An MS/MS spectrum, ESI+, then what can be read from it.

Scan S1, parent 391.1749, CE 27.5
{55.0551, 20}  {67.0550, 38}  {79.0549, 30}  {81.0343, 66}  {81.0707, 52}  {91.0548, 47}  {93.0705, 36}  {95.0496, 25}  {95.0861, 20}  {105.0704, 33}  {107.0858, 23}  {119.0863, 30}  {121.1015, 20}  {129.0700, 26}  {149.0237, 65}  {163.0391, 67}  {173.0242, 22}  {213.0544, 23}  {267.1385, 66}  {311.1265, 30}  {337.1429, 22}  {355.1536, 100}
Mass differences fit 2 H2O to 355.1536, 3 H2O to 337.1429. Small ions: 105.0704 C8H9+, 93.0705 C7H9+, 91.0548 C7H7+.

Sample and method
Organism listed for the study: Lonicera japonica
Mass spectrometer: Q Exactive
Dataset: Reference metabolome of Lonicera japonica, several tissues, redundant spectra removed
